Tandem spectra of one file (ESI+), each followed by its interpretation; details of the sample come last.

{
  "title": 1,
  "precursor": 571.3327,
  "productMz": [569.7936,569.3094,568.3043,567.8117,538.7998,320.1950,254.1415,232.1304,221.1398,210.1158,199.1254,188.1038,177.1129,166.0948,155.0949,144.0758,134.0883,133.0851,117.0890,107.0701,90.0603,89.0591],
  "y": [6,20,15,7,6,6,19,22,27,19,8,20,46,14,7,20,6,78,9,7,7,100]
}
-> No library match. Formula: undetermined. Fragments with one fitting formula: 144.0758 C5H10N3O2+, 107.0701 C4H11O3+, 89.0591 C4H9O2+. Possible markers: 89.0591 (polyethylene glycol unit). RT = 3.6 min

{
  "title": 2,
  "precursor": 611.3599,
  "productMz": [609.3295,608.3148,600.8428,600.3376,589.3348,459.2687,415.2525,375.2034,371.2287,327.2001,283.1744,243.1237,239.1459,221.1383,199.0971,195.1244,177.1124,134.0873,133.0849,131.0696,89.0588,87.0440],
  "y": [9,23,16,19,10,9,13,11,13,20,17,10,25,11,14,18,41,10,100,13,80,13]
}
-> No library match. Formula: undetermined. Fragments with one fitting formula: 89.0588 C4H9O2+, 87.0440 C4H7O2+. Possible markers: 89.0588 (polyethylene glycol unit). RT = 3.4 min

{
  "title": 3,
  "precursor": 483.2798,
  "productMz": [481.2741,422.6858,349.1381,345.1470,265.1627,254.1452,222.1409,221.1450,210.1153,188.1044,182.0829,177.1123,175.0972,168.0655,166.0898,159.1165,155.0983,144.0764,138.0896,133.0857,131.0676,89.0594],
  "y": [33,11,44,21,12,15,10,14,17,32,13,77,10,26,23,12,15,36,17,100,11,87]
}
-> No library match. Formula: undetermined. Fragments with one fitting formula: 159.1165 C12H15+, 89.0594 C4H9O2+. Possible markers: 89.0594 (polyethylene glycol unit). RT = 3.4 min

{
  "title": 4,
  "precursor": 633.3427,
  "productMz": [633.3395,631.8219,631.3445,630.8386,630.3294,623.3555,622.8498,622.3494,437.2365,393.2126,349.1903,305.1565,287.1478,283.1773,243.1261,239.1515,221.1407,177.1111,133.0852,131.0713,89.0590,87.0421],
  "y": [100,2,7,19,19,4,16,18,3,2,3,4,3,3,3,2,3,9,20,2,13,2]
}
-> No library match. Formula: undetermined. Fragments with one fitting formula: 89.0590 C4H9O2+. Possible markers: 89.0590 (polyethylene glycol unit). RT = 3.4 min

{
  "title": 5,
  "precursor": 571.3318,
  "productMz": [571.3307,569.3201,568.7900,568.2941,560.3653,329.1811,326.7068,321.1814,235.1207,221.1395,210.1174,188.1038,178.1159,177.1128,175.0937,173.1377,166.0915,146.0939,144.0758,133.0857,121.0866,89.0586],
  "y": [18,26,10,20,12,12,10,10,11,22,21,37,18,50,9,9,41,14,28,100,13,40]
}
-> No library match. Formula: undetermined. Fragments with one fitting formula: 144.0758 C5H10N3O2+, 121.0866 C5H13O3+, 89.0586 C4H9O2+. Possible markers: 89.0586 (polyethylene glycol unit). RT = 3.6 min

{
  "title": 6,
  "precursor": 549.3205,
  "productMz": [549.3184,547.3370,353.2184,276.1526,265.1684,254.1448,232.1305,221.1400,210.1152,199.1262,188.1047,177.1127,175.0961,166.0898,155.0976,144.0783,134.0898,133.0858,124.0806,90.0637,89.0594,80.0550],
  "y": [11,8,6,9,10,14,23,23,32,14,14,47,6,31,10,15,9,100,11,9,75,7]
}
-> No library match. Formula: undetermined. Fragments with one fitting formula: 89.0594 C4H9O2+. Possible markers: 89.0594 (polyethylene glycol unit). RT = 3.5 min

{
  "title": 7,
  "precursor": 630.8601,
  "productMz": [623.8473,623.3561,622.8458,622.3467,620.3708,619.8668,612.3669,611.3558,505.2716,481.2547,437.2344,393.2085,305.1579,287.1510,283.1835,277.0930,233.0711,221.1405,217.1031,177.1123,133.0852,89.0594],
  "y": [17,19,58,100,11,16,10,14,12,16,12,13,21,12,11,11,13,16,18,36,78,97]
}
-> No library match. Formula: undetermined. Fragments with one fitting formula: 89.0594 C4H9O2+. Possible markers: 89.0594 (polyethylene glycol unit). RT = 3.4 min

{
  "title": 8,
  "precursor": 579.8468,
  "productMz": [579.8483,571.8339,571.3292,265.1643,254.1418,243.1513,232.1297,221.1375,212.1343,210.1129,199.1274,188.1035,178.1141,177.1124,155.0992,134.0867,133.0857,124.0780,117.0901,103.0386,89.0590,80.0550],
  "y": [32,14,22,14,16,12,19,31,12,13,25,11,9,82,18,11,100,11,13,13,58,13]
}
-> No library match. Formula: undetermined. Fragments with one fitting formula: 103.0386 C4H7O3+, 89.0590 C4H9O2+. Possible markers: 89.0590 (polyethylene glycol unit). RT = 3.6 min

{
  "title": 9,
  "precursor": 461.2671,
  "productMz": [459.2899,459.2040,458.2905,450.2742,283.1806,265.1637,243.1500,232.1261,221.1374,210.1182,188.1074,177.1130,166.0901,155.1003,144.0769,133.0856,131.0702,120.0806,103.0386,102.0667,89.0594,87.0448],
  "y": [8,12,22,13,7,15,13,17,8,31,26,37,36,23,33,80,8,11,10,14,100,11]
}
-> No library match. Formula: undetermined. Fragments with one fitting formula: 120.0806 C8H10N+, 103.0386 C4H7O3+, 89.0594 C4H9O2+, 87.0448 C4H7O2+. Possible markers: 89.0594 (polyethylene glycol unit). RT = 3.4 min

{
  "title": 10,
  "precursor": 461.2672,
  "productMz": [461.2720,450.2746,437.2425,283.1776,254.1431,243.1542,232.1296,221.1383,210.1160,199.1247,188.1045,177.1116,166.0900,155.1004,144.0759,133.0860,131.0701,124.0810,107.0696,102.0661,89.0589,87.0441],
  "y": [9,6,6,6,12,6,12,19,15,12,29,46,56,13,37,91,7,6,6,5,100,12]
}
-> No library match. Formula: undetermined. Fragments with one fitting formula: 144.0759 C5H10N3O2+, 133.0860 C6H13O3+, 107.0696 C4H11O3+, 89.0589 C4H9O2+, 87.0441 C4H7O2+. Possible markers: 133.0860 (polyethylene glycol unit), 89.0589 (polyethylene glycol unit). RT = 3.4 min

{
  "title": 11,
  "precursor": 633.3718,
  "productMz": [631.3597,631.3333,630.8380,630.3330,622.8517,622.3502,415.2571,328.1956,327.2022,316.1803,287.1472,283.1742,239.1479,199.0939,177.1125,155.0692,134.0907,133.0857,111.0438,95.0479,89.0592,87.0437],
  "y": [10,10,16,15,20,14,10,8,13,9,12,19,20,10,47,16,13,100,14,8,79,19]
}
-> Best ion formula, uncertain: C28H57O15+. A better scan would help confirm this. RT = 3.4 min.
Fragment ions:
  m/z 87.0437 C4H7O2+
  m/z 89.0592 C4H9O2+
  m/z 95.0479 C6H7O+
  m/z 111.0438 C6H7O2+
  m/z 133.0857 C6H13O3+
  m/z 155.0692 C8H11O3+
  m/z 177.1125 C8H17O4+
  m/z 239.1479 C10H23O6+
  m/z 283.1742 C12H27O7+
  m/z 287.1472 C14H23O6+
  m/z 327.2022 C14H31O8+
Possible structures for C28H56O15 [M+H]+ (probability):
  COC(=O)CCOCCOCCOCCOCCOCCOCCOCCOCCOCCOCCOCCOCCO (27%)
  CC(=O)OCCOCCOCCOCCOCCOCCOCCOCCOCCOCCOCCOCCOCCO (12%)
  not listed (61%)

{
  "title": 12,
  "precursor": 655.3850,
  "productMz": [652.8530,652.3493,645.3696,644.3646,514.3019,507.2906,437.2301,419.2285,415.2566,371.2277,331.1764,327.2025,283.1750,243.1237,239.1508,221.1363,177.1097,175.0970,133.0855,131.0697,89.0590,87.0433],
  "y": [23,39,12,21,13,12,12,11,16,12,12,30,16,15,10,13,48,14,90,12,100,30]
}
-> Best ion formula, uncertain: C31H59O14+. A better scan would help confirm this. RT = 3.5 min.
Fragment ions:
  m/z 87.0433 C4H7O2+
  m/z 89.0590 C4H9O2+
  m/z 131.0697 C6H11O3+
  m/z 133.0855 C6H13O3+
  m/z 175.0970 C8H15O4+
  m/z 243.1237 C12H19O5+
  m/z 283.1750 C12H27O7+
  m/z 327.2025 C14H31O8+
  m/z 331.1764 C16H27O7+
  m/z 371.2277 C16H35O9+
  m/z 419.2285 C20H35O9+

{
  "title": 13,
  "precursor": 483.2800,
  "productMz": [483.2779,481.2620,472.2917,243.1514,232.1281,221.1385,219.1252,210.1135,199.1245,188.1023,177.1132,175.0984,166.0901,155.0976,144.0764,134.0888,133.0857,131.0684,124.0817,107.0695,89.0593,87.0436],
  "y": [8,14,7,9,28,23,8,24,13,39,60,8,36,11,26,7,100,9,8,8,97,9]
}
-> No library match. Formula: undetermined. Fragments with one fitting formula: 107.0695 C4H11O3+, 89.0593 C4H9O2+, 87.0436 C4H7O2+. Possible markers: 89.0593 (polyethylene glycol unit). RT = 3.4 min

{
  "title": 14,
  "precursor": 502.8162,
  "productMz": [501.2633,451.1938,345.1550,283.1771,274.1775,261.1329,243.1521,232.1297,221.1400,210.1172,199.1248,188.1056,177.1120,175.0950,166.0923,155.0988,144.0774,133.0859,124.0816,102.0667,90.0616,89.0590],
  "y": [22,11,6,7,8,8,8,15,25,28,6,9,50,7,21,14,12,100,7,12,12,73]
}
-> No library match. Formula: undetermined. Fragments with one fitting formula: 133.0859 C6H13O3+, 89.0590 C4H9O2+. Possible markers: 133.0859 (polyethylene glycol unit), 89.0590 (polyethylene glycol unit). RT = 3.5 min

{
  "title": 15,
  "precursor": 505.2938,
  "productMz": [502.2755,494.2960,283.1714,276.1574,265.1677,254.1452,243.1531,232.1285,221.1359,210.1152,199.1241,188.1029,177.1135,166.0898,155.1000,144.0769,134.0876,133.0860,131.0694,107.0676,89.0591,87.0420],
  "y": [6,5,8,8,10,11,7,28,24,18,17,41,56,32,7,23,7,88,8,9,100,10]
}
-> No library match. Formula: undetermined. Fragments with one fitting formula: 133.0860 C6H13O3+, 89.0591 C4H9O2+. Possible markers: 133.0860 (polyethylene glycol unit), 89.0591 (polyethylene glycol unit). RT = 3.5 min

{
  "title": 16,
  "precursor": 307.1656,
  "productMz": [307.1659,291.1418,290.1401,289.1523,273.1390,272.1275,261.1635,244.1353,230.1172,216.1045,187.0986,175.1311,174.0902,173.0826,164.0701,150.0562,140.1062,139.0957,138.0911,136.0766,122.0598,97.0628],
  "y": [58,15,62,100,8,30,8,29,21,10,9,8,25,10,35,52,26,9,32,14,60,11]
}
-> C16H23N2O4+; most likely C16H22N2O4 as [M+H]+. No structure assigned. A better scan would help confirm this. RT = 3.4 min.
Fragment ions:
  m/z 122.0598 C7H8NO+
  m/z 138.0911 C8H12NO+
  m/z 140.1062 C8H14NO+
  m/z 164.0701 C9H10NO2+
  m/z 174.0902 C11H12NO+
  m/z 230.1172 C14H16NO2+ (loss of C2H7NO2)
  m/z 272.1275 C16H18NO3+ (loss of H2O + NH3)
  m/z 289.1523 C16H21N2O3+ (loss of H2O)
  m/z 307.1659 precursor

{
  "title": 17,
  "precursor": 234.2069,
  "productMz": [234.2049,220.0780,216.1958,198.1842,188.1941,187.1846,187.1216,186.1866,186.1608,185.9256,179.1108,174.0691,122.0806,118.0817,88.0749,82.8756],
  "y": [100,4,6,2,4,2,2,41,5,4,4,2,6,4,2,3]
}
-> Ion formula C12H28NO3+; adduct and structure open. A better scan would help confirm this. RT = 3.5 min

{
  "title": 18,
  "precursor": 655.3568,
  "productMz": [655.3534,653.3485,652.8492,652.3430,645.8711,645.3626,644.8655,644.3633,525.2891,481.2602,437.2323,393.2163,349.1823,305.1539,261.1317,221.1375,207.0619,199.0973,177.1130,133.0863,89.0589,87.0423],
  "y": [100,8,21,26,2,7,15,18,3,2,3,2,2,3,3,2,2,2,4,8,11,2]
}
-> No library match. Formula: undetermined. Fragments with one fitting formula: 133.0863 C6H13O3+, 89.0589 C4H9O2+. Possible markers: 133.0863 (polyethylene glycol unit), 89.0589 (polyethylene glycol unit). RT = 3.4 min

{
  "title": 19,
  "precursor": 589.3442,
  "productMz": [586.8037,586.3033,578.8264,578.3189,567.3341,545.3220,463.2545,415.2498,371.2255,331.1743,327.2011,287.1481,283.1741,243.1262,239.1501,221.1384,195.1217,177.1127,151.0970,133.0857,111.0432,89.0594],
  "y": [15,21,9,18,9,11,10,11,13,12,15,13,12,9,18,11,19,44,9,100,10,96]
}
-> Ion formula C26H53O14+; adduct and structure open. A better scan would help confirm this. RT = 3.4 min.
Fragment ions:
  m/z 89.0594 C4H9O2+
  m/z 111.0432 C6H7O2+
  m/z 133.0857 C6H13O3+
  m/z 151.0970 C6H15O4+
  m/z 177.1127 C8H17O4+
  m/z 195.1217 C8H19O5+
  m/z 221.1384 C10H21O5+
  m/z 283.1741 C12H27O7+
  m/z 287.1481 C14H23O6+
  m/z 327.2011 C14H31O8+
  m/z 371.2255 C16H35O9+
Possible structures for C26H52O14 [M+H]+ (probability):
  COC(=O)CCOCCOCCOCCOCCOCCOCCOCCOCCOCCOCCOCCO (7%)
  CC(=O)OCCOCCOCCOCCOCCOCCOCCOCCOCCOCCOCCOCCO (in silico) (4%)
  not listed (89%)

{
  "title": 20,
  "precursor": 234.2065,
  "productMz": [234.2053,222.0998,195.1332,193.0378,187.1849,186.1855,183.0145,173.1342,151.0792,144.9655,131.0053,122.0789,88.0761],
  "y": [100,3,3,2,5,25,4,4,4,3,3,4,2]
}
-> Ion formula C12H28NO3+; adduct and structure open. A better scan would help confirm this. RT = 3.6 min

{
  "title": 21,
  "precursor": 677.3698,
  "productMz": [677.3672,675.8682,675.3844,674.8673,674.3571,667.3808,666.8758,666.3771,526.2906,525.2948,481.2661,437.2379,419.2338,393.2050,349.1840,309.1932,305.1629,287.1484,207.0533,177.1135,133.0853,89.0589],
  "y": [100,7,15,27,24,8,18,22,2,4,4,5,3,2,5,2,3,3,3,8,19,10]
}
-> Best ion formula, uncertain: C31H58NaO14+. This ion alone may not settle the call. RT = 3.4 min

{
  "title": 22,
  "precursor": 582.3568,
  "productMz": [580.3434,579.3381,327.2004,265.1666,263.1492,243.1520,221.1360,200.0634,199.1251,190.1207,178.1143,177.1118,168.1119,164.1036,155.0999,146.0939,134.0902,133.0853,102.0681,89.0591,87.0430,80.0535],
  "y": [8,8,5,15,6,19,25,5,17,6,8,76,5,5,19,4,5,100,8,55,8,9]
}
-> Best ion formula, uncertain: C38H48NO4+. This ion alone may not settle the call. RT = 3.6 min.
Fragment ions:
  m/z 87.0430 C4H7O2+
  m/z 265.1666 C15H23NO3+•

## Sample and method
Source: Homo sapiens
MS platform: maXis
Preparation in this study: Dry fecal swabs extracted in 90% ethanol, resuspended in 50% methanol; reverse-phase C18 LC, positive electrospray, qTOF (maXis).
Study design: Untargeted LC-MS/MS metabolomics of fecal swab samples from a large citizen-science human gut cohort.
Sample: material: feces; extract: 90% ethanol, resuspended in 50% methanol; clinical group: healthy
Title: AmericanGut3K dataset
